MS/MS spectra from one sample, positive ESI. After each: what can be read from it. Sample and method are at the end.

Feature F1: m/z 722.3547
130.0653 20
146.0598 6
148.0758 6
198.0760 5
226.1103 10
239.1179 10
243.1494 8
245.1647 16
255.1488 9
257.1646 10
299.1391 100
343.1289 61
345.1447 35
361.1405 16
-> Low-mass fragments fit 146.0598 C9H8NO+, 130.0653 C9H8N+. Retention 4.9 min.

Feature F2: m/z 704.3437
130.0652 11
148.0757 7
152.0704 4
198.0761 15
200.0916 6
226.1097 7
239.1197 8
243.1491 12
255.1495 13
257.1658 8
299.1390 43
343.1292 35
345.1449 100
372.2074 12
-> Low-mass fragments fit 130.0652 C9H8N+. Retention 4.9 min.

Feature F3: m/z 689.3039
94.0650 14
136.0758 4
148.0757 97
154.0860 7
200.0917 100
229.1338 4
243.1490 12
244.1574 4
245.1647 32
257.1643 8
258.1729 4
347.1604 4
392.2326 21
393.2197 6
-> Low-mass fragments fit 154.0860 C8H12NO2+, 94.0650 C6H8N+. Retention 4.9 min.

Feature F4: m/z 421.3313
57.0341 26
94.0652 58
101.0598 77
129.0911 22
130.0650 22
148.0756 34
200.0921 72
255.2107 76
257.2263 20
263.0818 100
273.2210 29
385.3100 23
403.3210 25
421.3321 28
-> Tentative composition C26H45O4+. This ion alone may not settle the call. Estimated probability 0.84. Retention 4.9 min.

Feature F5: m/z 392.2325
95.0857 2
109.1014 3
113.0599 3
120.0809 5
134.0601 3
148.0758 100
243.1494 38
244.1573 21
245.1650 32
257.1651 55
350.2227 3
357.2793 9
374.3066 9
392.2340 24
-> Main product ions: 257.1651 C16H21N2O+, 148.0758 C9H10NO+. Tentative composition C24H30N3O2+. Estimated probability 0.82. Retention 4.9 min.

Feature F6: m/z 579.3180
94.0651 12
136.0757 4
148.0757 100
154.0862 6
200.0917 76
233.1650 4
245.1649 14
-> Formula candidates: C32H43N4O6+ 0.33. Low-mass fragments fit 154.0862 C8H12NO2+, 94.0651 C6H8N+. Retention 4.9 min.

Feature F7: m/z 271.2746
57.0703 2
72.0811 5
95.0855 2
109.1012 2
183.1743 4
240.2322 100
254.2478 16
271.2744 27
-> Tentatively N-[3-(methylamino)propyl]dodecanamide, CCCCCCCCCCCC(=O)NCCCNC or a related isomer (C16H34N2O, [M+H]+). Estimated probability 0.67. Retention 4.9 min.
Chance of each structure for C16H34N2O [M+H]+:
  N-[3-(methylamino)propyl]dodecanamide, CCCCCCCCCCCC(=O)NCCCNC 67%
  none of these 33%

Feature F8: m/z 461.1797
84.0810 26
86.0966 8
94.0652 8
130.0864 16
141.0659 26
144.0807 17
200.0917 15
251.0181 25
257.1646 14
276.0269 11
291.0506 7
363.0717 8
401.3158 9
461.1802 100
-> Low-mass fragments fit 144.0807 C10H10N+, 141.0659 C6H9N2O2+, 130.0864 C6H12NO2+, 94.0652 C6H8N+, 84.0810 C5H10N+. Retention 5.0 min.

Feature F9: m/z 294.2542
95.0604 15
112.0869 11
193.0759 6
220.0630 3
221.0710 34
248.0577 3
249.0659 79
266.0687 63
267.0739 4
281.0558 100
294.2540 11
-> The ion is C17H32N3O+. A better scan would help confirm this. Some main peaks are unassigned, so the spectrum may be mixed. Retention 5.0 min.

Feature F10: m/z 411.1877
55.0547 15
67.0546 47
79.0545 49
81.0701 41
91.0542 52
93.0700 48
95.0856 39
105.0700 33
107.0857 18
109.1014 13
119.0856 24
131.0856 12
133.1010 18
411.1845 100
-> Formula candidates: C18H27N4O7+ 0.28; C29H28Cl+ 0.26. Low-mass fragments fit 93.0700 C7H9+, 91.0542 C7H7+, 81.0701 C6H9+, 79.0545 C6H7+, 67.0546 C5H7+. Retention 5.0 min.

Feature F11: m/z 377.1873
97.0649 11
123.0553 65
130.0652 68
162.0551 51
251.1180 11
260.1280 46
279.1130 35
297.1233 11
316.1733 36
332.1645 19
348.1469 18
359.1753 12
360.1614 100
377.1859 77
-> Likely metal adduct ion. Estimated probability 0.50. Retention 5.0 min.

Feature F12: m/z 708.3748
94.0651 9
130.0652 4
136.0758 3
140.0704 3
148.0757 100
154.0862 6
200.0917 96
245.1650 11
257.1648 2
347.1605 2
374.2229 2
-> Low-mass fragments fit 154.0862 C8H12NO2+, 94.0651 C6H8N+. Retention 5.1 min.

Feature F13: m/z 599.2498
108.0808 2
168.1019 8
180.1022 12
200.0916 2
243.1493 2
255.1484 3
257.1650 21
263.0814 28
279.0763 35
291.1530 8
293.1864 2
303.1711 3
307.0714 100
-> Formula candidates: C30H41ClN2NaO7+ 0.13. Retention 5.1 min.

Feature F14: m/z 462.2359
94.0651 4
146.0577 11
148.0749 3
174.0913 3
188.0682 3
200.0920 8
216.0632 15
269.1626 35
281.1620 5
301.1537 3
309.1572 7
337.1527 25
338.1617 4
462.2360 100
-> Low-mass fragments fit 94.0651 C6H8N+. Retention 5.1 min.

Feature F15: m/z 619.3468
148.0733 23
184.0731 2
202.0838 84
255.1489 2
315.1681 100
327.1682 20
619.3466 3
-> Likely Stercobilinogen, CCC1C(=O)NC(Cc2[nH]c(Cc3[nH]c(CC4NC(=O)C(C)C4CC)c(C)c3CCC(=O)O)c(CCC(=O)O)c2C)C1C (C33H48N4O6, [M+Na]+). Estimated probability 0.77. Retention 5.2 min.
Chance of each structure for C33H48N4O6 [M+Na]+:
  Stercobilinogen, CCC1C(=O)NC(Cc2[nH]c(Cc3[nH]c(CC4NC(=O)C(C)C4CC)c(C)c3CCC(=O)O)c(CCC(=O)O)c2C)C1C 77%
  none of these 23%

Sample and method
Source given for the study: environmental samples
MS platform: Q Exactive
Study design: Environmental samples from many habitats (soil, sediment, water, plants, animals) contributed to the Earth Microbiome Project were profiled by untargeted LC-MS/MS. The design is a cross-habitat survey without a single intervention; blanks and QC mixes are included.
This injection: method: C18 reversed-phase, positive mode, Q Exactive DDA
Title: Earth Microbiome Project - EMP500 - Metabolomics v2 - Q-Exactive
